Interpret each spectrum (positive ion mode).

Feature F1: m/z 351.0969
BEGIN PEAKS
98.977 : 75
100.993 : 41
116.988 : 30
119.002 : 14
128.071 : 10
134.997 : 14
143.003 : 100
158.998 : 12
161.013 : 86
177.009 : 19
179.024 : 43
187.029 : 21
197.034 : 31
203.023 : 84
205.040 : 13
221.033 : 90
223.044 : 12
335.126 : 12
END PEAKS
Reads as calcium adduct ion (CaC12H23O9+). Elutes at 0.6 min.

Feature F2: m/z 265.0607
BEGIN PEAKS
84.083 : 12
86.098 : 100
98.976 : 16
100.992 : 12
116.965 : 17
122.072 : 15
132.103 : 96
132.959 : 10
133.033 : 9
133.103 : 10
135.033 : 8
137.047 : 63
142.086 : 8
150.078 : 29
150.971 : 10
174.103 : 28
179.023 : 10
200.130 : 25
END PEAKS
Low-mass fragments fit 86.098 C5H12N+, 84.083 C5H10N+. Possible markers: 86.098 (leucine or isoleucine immonium). Elutes at 0.6 min.

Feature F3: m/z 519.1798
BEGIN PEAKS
137.051 : 5
138.055 : 6
159.029 : 7
187.117 : 4
226.072 : 19
244.081 : 17
299.103 : 4 [C16H15N2O4+]
316.100 : 25 [C11H19NNaO8+]
318.105 : 4
346.115 : 5
411.137 : 5
429.149 : 12
430.152 : 4
447.160 : 52 [C16H28N2NaO11+ (loss of C3H4O2)]
448.164 : 8
501.166 : 7
502.169 : 6
519.181 : 100 [C19H32N2NaO13+ (precursor)]
END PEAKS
[M+Na]+ of C19H32N2O13, probably (NAG)(NAM)-None, CC(=O)NC1C(OC2C(CO)OC(O)C(NC(C)=O)C2OC(C)C(=O)O)OC(CO)C(O)C1O. Elutes at 1.0 min.
Ranked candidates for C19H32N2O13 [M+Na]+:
(NAG)(NAM)-None, CC(=O)NC1C(OC2C(CO)OC(O)C(NC(C)=O)C2OC(C)C(=O)O)OC(CO)C(O)C1O 0.72
CC(=O)NC(C=O)C(OC(C)C(=O)O)C(OC1OC(CO)C(O)C(O)C1NC(C)=O)C(O)CO 0.10
beta-MurNAc-(1->4)-GlcpNAc, CC(=O)NC1C(O)OC(CO)C(OC2OC(CO)C(O)C(OC(C)C(=O)O)C2NC(C)=O)C1O 0.03
something else 0.15

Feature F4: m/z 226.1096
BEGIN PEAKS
108.047 : 15 [C6H6NO+]
116.051 : 17 [C8H6N+]
124.077 : 5 [C7H10NO+]
134.062 : 29 [C8H8NO+ (loss of C3H8O3)]
135.063 : 6
136.044 : 4
137.106 : 3
138.963 : 4
140.988 : 3
144.046 : 27 [C9H6NO+ (loss of C2H10O3)]
156.974 : 4
162.056 : 100 [C9H8NO2+ (loss of C2H8O2)]
163.060 : 15
164.035 : 12 [C8H6NO3+ (loss of C3H10O)]
164.066 : 3
174.987 : 8
184.971 : 8
209.130 : 3
END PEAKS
Likely formula C11H15NO4 ([M+H]+, ion C11H16NO4+). Elutes at 1.0 min.

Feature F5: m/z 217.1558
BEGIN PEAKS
70.068 : 6
72.083 : 100 [C4H10N+]
84.082 : 8 [C5H10N+]
84.961 : 10
86.100 : 6
98.978 : 5
116.074 : 5
120.058 : 7
125.072 : 11
136.934 : 6
154.943 : 6
168.926 : 6
198.933 : 13
END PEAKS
Likely formula C10H20N2O3 ([M+H]+, ion C10H21N2O3+). Likely class: Carboxylic acids and derivatives. This scan alone may not settle the call. Elutes at 1.2 min.

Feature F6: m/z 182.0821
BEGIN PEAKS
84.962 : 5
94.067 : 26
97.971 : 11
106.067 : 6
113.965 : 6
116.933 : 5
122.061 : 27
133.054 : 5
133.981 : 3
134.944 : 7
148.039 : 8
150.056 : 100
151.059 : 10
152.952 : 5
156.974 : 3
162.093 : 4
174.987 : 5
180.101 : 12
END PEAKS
Losses from the precursor: CH4O to 150.056, C2H4O2 to 122.061. Tentative formulas, best first: C9H12NO3+ (score 0.51, explains 46%). Top candidate: [M+H]+ of C9H11NO3. If C9H12NO3+: main product ions: 150.056 C8H8NO2+, 148.039 C8H6NO2+, 122.061 C7H8NO+, 106.067 C7H8N+, 94.067 C6H8N+. Elutes at 1.2 min.

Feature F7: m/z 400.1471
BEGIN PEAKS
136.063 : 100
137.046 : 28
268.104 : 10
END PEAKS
[M+H]+ of C15H21N5O8; a weak lead is Nc1ncnc2c1ncn2C1OC(COC2OC(CO)C(O)C2O)C(O)C1O or something close to it. Elutes at 1.7 min.
Ranked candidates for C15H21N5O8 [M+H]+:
Nc1ncnc2c1ncn2C1OC(COC2OC(CO)C(O)C2O)C(O)C1O 0.18
Nc1ncnc2c1ncn2C1OC(CO)C(OC2OC(CO)C(O)C2O)C1O 0.18
Nc1ncnc2c1ncn2C1OC(CO)C(O)C1OC1OC(CO)C(O)C1O 0.11
Nc1ncnc2c1ncn2C1OC(COC2OCC(O)C(O)C2O)C(O)C1O 0.04
OCC1OC(Nc2ncnc3c2ncn3C2OC(CO)C(O)C2O)C(O)C1O 0.04
something else 0.45

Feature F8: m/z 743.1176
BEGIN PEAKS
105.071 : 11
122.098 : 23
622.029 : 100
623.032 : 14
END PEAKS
Low-mass fragments fit 122.098 C8H12N+, 105.071 C8H9+. Elutes at 1.7 min.

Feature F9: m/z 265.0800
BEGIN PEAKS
84.082 : 8 [C5H10N+]
92.052 : 7 [C6H6N+]
120.046 : 100 [C7H6NO+]
124.995 : 6 [C2H2N2NaO3+]
126.056 : 6 [C6H8NO2+]
149.033 : 9 [C5H6N2NaO2+]
150.080 : 26
198.933 : 6
234.953 : 16
244.935 : 10
246.893 : 6
252.967 : 6
END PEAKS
[M+Na]+ of C10H14N2O5; best candidate, uncertain: Thymidine, Cc1cn(C2CC(O)C(CO)O2)c(=O)[nH]c1=O. Likely class: Pyrimidine nucleosides. This ion alone may not settle the call. Elutes at 2.1 min.

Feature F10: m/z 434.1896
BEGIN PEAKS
127.087 : 17 [C6H11N2O+]
159.061 : 6 [C6H11N2OS+]
169.099 : 43 [C8H13N2O2+]
183.114 : 9 [C9H15N2O2+]
201.070 : 37
235.060 : 8
257.197 : 10
272.142 : 9
289.172 : 8 [C12H25N4O2S+]
306.133 : 8
323.160 : 21
324.157 : 6
374.171 : 9 [C15H28N5O2S2+ (loss of C2H4O2)]
375.152 : 7 [C15H27N4O3S2+ (loss of C2H5NO)]
392.180 : 25 [C15H30N5O3S2+ (loss of C2H2O)]
416.178 : 11 [C17H30N5O3S2+ (loss of H2O)]
417.168 : 7 [C17H29N4O4S2+ (loss of NH3)]
434.190 : 100 [C17H32N5O4S2+ (precursor)]
END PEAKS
Likely formula C17H31N5O4S2 ([M+H]+, ion C17H32N5O4S2+). Elutes at 2.3 min.

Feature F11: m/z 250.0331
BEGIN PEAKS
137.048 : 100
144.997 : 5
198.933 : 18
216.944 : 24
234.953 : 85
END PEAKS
Reads as inorganic or metal-containing ion. This scan alone may not settle the call. Elutes at 2.4 min.

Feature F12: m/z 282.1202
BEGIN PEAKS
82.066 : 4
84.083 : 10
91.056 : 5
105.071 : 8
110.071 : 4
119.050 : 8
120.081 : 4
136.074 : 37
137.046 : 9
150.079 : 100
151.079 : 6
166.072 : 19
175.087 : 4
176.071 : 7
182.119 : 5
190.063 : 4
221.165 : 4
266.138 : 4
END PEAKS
Losses from the precursor: C5H8O4 to 150.079. Low-mass fragments fit 105.071 C8H9+, 84.083 C5H10N+. Elutes at 2.8 min.

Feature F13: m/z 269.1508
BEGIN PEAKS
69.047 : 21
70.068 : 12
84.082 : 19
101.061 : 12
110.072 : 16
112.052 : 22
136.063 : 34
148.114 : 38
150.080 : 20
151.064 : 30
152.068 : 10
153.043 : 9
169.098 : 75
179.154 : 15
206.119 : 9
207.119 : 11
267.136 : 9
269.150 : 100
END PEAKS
Low-mass fragments fit 148.114 C10H14N+, 84.082 C5H10N+. Possible markers: 84.082 (lysine or pipecolate immonium). Tentative formulas, best first: C13H21N2O4+ (score 0.29, explains 79%). Elutes at 2.9 min.

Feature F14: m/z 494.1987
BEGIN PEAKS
84.047 : 9 [C4H6NO+]
96.046 : 6 [C5H6NO+]
110.072 : 6 [C5H8N3+]
116.072 : 11 [C5H10NO2+]
126.056 : 27 [C6H8NO2+]
127.040 : 8 [C6H7O3+]
128.073 : 8 [C6H10NO2+]
130.051 : 14 [C5H8NO3+]
138.056 : 100 [C7H8NO2+]
139.061 : 15
144.067 : 38 [C6H10NO3+]
148.062 : 54 [C5H10NO4+]
168.067 : 25 [C8H10NO3+]
173.092 : 7 [C7H13N2O3+]
186.078 : 19 [C8H12NO4+]
188.073 : 7 [C11H10NO2+]
301.140 : 21
421.042 : 9
END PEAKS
[M+H]+ of C19H31N3O12; a weak lead is CC(=O)NC1C(O)OC(CO)C(O)C1OC(C)C(=O)NC(C)C(=O)NC(CCC(=O)O)C(=O)O or something close to it. Elutes at 2.9 min.
Ranked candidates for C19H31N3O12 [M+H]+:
CC(=O)NC1C(O)OC(CO)C(O)C1OC(C)C(=O)NC(C)C(=O)NC(CCC(=O)O)C(=O)O 0.56
something else 0.44

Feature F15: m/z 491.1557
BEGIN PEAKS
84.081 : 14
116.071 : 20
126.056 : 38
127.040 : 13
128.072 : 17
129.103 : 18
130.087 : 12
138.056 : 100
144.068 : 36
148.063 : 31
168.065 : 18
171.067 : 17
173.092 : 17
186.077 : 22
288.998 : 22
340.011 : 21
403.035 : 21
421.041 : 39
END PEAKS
Low-mass fragments fit 116.071 C5H10NO2+, 84.081 C5H10N+. Elutes at 2.9 min.

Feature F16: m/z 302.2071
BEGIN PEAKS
70.067 : 27 [C4H8N+]
72.083 : 21 [C4H10N+]
84.083 : 32 [C5H10N+]
86.098 : 100 [C5H12N+]
98.062 : 21 [C5H8NO+]
110.073 : 21 [C5H8N3+]
114.068 : 30 [C4H8N3O+]
116.072 : 40 [C5H10NO2+]
120.082 : 30 [C8H10N+]
129.103 : 35 [C6H13N2O+]
142.087 : 17 [C7H12NO2+]
159.113 : 22 [C7H15N2O2+]
185.167 : 19 [C10H21N2O+]
187.110 : 25 [C8H15N2O3+]
195.086 : 16
200.107 : 29
217.135 : 56 [C13H17N2O+ (loss of CH11NO3)]
245.130 : 87
END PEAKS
Likely formula C14H27N3O4 ([M+H]+, ion C14H28N3O4+). This scan alone may not settle the call. Elutes at 3.1 min.
Ranked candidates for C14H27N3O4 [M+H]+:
Ala-Leu-Val, CC(C)CC(NC(=O)C(C)N)C(=O)NC(C(=O)O)C(C)C 0.10
Ala-Ile-Val, CCC(C)C(NC(=O)C(C)N)C(=O)NC(C(=O)O)C(C)C 0.09
something else 0.81

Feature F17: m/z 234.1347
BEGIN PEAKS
84.083 : 10 [C5H10N+]
85.066 : 23 [C5H9O+]
86.098 : 10 [C5H12N+]
87.046 : 9 [C4H7O2+]
88.041 : 25 [C3H6NO2+]
95.051 : 16 [C6H7O+]
98.025 : 18 [C4H4NO2+]
104.071 : 100 [C4H10NO2+]
124.077 : 37 [C7H10NO+]
136.113 : 14 [C9H14N+ (loss of CH6O5)]
142.088 : 23 [C7H12NO2+ (loss of C3H8O3)]
144.077 : 8
147.056 : 9
158.096 : 12
160.103 : 8
162.056 : 21
198.115 : 12 [C10H16NO3+ (loss of 2 H2O)]
216.123 : 12 [C10H18NO4+ (loss of H2O)]
END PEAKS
[M+H]+ of C10H19NO5; best candidate, uncertain: Methyl pantothenate, COC(=O)CCNC(=O)C(O)C(C)(C)CO. Elutes at 3.3 min.
Ranked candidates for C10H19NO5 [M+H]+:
Methyl pantothenate, COC(=O)CCNC(=O)C(O)C(C)(C)CO 0.67
something else 0.33

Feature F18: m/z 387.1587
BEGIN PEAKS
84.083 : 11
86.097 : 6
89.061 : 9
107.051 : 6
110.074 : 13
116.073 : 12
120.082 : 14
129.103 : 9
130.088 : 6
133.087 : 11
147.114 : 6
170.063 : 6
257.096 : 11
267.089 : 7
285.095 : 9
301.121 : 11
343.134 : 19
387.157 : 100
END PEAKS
Low-mass fragments fit 120.082 C8H10N+, 116.073 C5H10NO2+, 89.061 C4H9O2+, 86.097 C5H12N+, 84.083 C5H10N+. Possible markers: 120.082 (phenylalanine immonium), 89.061 (polyethylene glycol unit), 86.097 (leucine or isoleucine immonium). Elutes at 3.5 min.

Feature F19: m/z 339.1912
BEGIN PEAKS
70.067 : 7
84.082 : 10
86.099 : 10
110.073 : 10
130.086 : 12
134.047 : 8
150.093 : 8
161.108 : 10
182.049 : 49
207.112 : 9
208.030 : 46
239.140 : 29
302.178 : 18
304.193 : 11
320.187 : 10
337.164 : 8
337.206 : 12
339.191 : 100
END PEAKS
Low-mass fragments fit 86.099 C5H12N+, 84.082 C5H10N+, 70.067 C4H8N+. Possible markers: 86.099 (leucine or isoleucine immonium), 84.082 (lysine or pipecolate immonium). Elutes at 3.8 min.

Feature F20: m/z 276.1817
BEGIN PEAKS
81.072 : 12 [C6H9+]
93.070 : 11 [C7H9+]
121.102 : 16 [C9H13+]
138.128 : 33 [C9H16N+]
145.029 : 13
166.124 : 59 [C10H16NO+]
177.055 : 15
180.141 : 12 [C11H18NO+ (loss of C2H8O4)]
182.156 : 50 [C11H20NO+ (loss of C2H6O4)]
184.135 : 100 [C10H18NO2+ (loss of C3H8O3)]
185.138 : 11
198.152 : 23 [C11H20NO2+ (loss of C2H6O3)]
198.933 : 11
208.137 : 26 [C12H18NO2+ (loss of CH8O3)]
216.161 : 15 [C11H22NO3+ (loss of C2H4O2)]
216.944 : 11
234.952 : 23
240.160 : 25 [C13H22NO3+ (loss of 2 H2O)]
END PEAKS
Ion formula probably C13H26NO5+. Elutes at 3.8 min.

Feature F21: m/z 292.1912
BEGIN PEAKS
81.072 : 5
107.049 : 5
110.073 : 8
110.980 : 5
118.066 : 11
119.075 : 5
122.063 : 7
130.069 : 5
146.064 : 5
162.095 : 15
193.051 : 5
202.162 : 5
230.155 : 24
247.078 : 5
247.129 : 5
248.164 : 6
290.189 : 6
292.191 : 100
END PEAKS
Ion formula probably C17H26NO3+. Elutes at 4.0 min.

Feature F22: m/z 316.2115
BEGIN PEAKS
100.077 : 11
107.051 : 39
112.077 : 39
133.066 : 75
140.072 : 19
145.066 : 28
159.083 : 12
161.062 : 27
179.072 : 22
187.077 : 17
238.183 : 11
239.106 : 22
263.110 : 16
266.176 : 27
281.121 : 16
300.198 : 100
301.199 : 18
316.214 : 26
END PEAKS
Tentative formulas, best first: C16H30NO5+ (score 0.50, explains 70%). Elutes at 4.1 min.

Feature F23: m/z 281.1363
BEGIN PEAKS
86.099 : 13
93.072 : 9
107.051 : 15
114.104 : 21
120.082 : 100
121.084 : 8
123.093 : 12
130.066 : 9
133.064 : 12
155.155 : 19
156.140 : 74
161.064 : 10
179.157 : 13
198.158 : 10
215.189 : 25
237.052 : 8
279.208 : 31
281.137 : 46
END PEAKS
Low-mass fragments fit 120.082 C8H10N+, 86.099 C5H12N+. Possible markers: 120.082 (phenylalanine immonium). Elutes at 4.2 min.

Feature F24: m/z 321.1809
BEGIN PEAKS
83.087 : 13 [C6H11+]
108.082 : 49 [C7H10N+]
109.065 : 12 [C7H9O+]
126.093 : 29 [C7H12NO+]
134.062 : 10 [C8H8NO+]
135.119 : 11 [C10H15+]
136.077 : 43 [C8H10NO+]
148.077 : 27 [C9H10NO+]
150.093 : 100 [C9H12NO+]
151.095 : 9
159.119 : 10 [C12H15+]
166.088 : 11 [C9H12NO2+]
168.104 : 64 [C9H14NO2+]
169.104 : 11 [C13H13+]
178.086 : 34 [C10H12NO2+]
194.083 : 16 [C10H12NO3+]
196.098 : 21 [C10H14NO3+]
304.262 : 18
END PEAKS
Ion formula probably C17H25N2O4+. The call may need more than this one scan. Elutes at 4.4 min.

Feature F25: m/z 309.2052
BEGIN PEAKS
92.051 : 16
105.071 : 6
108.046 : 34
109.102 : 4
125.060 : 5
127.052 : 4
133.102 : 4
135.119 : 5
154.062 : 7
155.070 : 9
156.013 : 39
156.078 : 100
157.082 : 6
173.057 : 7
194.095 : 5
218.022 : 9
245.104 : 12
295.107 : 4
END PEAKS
Low-mass fragments fit 105.071 C8H9+, 92.051 C6H6N+. Elutes at 4.5 min.

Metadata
Organism: Mus musculus
Acquired on: maXis
Preparation in this study: C18 reversed-phase UHPLC, Bruker maXis Impact QTOF, positive polarity LC-MS/MS.
This injection: method: C18 reversed-phase UHPLC, positive mode, maXis Impact
Data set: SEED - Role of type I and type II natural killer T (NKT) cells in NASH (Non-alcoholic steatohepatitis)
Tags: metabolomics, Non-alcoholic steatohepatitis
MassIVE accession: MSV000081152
